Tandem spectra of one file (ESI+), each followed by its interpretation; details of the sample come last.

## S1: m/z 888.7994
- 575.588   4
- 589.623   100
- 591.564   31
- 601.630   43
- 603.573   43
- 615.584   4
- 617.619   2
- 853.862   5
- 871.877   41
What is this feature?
The ion is C56H106NO6+. A better scan would help confirm this. Eluted at 28.0 min.

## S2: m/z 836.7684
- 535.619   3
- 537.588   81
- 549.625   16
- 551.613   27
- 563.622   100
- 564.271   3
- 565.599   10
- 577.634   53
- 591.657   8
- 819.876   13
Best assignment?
The ion is C52H102NO6+. A better scan would help confirm this. Eluted at 28.0 min.

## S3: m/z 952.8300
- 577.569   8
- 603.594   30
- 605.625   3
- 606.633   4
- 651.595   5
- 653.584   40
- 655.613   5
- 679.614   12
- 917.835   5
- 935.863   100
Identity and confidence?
Best ion formula, uncertain: C61H110NO6+. A better scan would help confirm this. Much of the strong signal is not assigned to this ion. Eluted at 28.0 min.

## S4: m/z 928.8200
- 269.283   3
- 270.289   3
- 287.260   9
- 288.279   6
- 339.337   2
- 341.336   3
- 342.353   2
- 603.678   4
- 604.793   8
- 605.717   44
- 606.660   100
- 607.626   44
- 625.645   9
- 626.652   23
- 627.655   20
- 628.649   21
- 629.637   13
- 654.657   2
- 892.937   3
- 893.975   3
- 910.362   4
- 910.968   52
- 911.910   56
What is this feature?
Best ion formula, uncertain: C59H108NO6+. The selected precursor is its M+2 isotope peak. Eluted at 28.2 min.

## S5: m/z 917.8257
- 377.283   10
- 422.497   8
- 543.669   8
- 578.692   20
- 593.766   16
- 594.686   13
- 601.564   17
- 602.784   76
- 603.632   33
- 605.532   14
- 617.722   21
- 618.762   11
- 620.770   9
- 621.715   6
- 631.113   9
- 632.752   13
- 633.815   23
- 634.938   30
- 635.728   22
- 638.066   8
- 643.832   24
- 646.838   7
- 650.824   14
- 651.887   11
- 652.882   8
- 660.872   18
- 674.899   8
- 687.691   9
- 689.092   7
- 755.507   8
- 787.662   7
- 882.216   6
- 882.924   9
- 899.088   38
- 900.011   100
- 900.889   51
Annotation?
Best ion formula, uncertain: C57H109N2O6+. Another ion of the same compound would help confirm this. Eluted at 28.2 min.

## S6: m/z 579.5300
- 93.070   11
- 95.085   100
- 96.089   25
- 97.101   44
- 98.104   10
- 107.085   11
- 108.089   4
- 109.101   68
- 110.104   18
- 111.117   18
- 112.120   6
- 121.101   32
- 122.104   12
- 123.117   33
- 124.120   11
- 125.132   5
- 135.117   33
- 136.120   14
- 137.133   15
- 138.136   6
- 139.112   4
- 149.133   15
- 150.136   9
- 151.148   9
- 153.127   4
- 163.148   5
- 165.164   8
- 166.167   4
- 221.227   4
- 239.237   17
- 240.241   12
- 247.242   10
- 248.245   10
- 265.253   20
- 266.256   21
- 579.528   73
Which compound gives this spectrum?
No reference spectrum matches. No formula scored well. Fragments with one fitting formula: 165.164 C12H21+, 151.148 C11H19+, 149.133 C11H17+, 137.133 C10H17+, 135.117 C10H15+, 125.132 C9H17+, 123.117 C9H15+, 121.101 C9H13+, 111.117 C8H15+, 109.101 C8H13+, 107.085 C8H11+, 97.101 C7H13+, 95.085 C7H11+, 93.070 C7H9+. Eluted at 28.3 min.

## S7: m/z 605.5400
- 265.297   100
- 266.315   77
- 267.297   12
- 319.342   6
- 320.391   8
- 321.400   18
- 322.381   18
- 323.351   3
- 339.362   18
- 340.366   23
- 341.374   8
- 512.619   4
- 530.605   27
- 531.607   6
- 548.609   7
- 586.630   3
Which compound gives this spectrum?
Best ion formula, uncertain: C39H71O4+. The selected precursor is its M+2 isotope peak. Eluted at 28.3 min.

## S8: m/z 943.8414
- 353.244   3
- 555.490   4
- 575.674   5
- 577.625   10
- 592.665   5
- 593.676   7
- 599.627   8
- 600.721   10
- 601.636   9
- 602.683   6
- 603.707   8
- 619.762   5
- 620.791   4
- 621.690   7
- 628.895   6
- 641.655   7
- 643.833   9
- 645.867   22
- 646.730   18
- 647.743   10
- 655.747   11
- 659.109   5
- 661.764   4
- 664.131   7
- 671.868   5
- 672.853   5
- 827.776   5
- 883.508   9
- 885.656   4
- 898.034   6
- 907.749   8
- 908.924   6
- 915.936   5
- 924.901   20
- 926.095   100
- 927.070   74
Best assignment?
Best ion formula, uncertain: C59H111N2O6+. Another ion of the same compound would help confirm this. Much of the strong signal is not assigned to this ion. Eluted at 28.3 min.

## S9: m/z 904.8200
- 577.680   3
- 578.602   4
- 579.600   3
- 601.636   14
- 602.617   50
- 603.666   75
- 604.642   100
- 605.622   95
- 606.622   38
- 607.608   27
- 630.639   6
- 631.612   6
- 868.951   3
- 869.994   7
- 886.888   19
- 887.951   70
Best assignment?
Best ion formula, uncertain: C57H108NO6+. The selected precursor is its M+2 isotope peak. Eluted at 28.4 min.

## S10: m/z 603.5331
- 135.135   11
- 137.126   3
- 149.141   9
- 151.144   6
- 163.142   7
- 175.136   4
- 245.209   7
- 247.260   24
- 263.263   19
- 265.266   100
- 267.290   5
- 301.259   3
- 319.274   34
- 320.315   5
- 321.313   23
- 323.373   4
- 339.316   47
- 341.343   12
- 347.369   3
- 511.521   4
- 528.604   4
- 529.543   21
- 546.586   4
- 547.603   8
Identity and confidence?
Best ion formula, uncertain: C39H71O4+. Eluted at 28.4 min.

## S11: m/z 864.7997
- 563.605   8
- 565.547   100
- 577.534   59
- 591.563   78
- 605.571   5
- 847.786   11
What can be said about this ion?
The ion is C54H106NO6+. A better scan would help confirm this. Eluted at 28.4 min.

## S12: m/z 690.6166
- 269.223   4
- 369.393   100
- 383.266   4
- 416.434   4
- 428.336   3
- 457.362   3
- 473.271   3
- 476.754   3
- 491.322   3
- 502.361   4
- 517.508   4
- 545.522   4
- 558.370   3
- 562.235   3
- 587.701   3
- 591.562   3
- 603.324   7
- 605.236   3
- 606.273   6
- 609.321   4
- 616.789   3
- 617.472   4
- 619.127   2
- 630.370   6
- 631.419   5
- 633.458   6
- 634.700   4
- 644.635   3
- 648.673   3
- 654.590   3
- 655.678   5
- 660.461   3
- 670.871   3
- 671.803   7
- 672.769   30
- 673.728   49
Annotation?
Best ion formula, uncertain: C47H80NO2+. A better scan would help confirm this. Much of the strong signal is not assigned to this ion. Eluted at 28.4 min.

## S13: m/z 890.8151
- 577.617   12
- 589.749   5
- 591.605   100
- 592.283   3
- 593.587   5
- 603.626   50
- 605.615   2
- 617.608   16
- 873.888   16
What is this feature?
The ion is C56H108NO6+. A better scan would help confirm this. Eluted at 28.5 min.

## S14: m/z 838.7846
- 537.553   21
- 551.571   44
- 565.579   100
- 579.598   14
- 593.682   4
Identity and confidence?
Best ion formula, uncertain: C52H104NO6+. A better scan would help confirm this. Eluted at 28.5 min.

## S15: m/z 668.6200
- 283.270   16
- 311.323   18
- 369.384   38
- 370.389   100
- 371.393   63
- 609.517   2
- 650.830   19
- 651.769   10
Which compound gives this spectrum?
Best ion formula, uncertain: C41H82NO5+. A better scan would help confirm this. Eluted at 28.6 min.

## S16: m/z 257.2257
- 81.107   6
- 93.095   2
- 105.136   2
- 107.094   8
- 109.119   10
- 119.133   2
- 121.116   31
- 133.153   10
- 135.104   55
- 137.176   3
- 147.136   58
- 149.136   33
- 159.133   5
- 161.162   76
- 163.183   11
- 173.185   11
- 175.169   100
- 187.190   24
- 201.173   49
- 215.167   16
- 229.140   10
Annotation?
The ion is C19H29+. A better scan would help confirm this. Much of the strong signal is not assigned to this ion. Eluted at 28.6 min.

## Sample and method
Acquired on: LTQ Velos ETD
This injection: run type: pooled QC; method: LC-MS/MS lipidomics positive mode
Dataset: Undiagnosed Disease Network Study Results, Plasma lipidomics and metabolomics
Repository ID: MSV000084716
